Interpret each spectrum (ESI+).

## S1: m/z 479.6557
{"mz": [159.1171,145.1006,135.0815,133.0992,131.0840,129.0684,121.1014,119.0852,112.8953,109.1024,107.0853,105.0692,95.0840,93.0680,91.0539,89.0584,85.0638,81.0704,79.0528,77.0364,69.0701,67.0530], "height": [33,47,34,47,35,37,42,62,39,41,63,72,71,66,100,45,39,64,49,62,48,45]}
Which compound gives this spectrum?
Small ions: 159.1171 C12H15+, 121.1014 C9H13+, 119.0852 C9H11+, 107.0853 C8H11+, 91.0539 C7H7+, 81.0704 C6H9+, 69.0701 C5H9+. Possible markers: 91.0539 (benzyl or tropylium). RT 9.5 min.

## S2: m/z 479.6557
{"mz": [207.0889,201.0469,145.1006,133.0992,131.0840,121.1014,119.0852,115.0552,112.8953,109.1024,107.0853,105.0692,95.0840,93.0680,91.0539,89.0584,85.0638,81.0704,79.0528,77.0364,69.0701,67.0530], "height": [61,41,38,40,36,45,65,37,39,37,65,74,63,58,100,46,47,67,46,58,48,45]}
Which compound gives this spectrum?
Small ions: 121.1014 C9H13+, 119.0852 C9H11+, 107.0853 C8H11+, 91.0539 C7H7+, 81.0704 C6H9+, 69.0701 C5H9+. Possible markers: 91.0539 (benzyl or tropylium). RT 9.5 min.

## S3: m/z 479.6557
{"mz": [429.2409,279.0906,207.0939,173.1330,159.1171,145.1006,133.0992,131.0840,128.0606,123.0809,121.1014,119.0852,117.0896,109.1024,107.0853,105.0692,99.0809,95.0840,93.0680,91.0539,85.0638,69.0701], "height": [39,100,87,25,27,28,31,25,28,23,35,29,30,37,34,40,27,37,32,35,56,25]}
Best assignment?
Small ions: 173.1330 C13H17+, 159.1171 C12H15+, 123.0809 C8H11O+, 121.1014 C9H13+, 119.0852 C9H11+, 107.0853 C8H11+, 99.0809 C6H11O+, 91.0539 C7H7+, 69.0701 C5H9+. Possible markers: 91.0539 (benzyl or tropylium). RT 9.5 min.

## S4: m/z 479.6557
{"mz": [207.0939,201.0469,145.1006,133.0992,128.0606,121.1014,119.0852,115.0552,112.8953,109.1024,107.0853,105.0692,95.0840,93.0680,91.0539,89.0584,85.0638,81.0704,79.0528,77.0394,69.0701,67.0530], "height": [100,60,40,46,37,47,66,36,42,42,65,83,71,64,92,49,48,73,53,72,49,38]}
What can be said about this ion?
Small ions: 121.1014 C9H13+, 119.0852 C9H11+, 107.0853 C8H11+, 91.0539 C7H7+, 81.0704 C6H9+, 69.0701 C5H9+. Possible markers: 91.0539 (benzyl or tropylium). RT 9.5 min.

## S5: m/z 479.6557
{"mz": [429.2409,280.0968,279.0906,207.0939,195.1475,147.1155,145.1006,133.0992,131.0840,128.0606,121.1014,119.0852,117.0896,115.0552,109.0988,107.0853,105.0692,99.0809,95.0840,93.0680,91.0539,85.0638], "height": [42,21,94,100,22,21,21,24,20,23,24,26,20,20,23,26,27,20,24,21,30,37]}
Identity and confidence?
Small ions: 121.1014 C9H13+, 119.0852 C9H11+, 107.0853 C8H11+, 99.0809 C6H11O+, 91.0539 C7H7+. Possible markers: 91.0539 (benzyl or tropylium). RT 9.5 min.

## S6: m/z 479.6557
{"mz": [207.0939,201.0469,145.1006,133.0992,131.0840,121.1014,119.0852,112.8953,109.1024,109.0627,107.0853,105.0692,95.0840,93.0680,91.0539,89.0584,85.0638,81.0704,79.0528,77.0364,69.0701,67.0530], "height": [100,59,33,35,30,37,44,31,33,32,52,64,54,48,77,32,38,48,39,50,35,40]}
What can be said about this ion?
Small ions: 121.1014 C9H13+, 119.0852 C9H11+, 107.0853 C8H11+, 91.0539 C7H7+, 81.0704 C6H9+, 69.0701 C5H9+. Possible markers: 91.0539 (benzyl or tropylium). RT 9.5 min.

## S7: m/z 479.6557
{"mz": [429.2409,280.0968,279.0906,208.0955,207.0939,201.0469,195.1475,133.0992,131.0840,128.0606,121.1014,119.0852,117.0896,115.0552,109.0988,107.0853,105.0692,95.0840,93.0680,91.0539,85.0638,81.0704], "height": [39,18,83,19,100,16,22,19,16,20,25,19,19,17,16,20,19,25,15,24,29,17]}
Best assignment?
Small ions: 121.1014 C9H13+, 119.0852 C9H11+, 107.0853 C8H11+, 91.0539 C7H7+, 81.0704 C6H9+. Possible markers: 91.0539 (benzyl or tropylium). RT 9.5 min.

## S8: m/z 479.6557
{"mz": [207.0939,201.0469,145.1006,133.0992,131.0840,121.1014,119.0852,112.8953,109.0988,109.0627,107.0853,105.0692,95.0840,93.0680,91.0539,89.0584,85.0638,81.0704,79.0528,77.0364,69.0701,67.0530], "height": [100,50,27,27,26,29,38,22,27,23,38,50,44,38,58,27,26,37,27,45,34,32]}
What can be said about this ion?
Small ions: 121.1014 C9H13+, 119.0852 C9H11+, 107.0853 C8H11+, 91.0539 C7H7+, 81.0704 C6H9+, 69.0701 C5H9+. Possible markers: 91.0539 (benzyl or tropylium). RT 9.5 min.

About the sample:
Organism listed for the study: Water
Study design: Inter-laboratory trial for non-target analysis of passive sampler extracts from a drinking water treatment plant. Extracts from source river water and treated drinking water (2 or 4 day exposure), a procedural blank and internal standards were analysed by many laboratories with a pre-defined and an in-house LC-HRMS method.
Method: in-house method, reversed-phase LC-HRMS
Material: river water passive sampler extract
MassIVE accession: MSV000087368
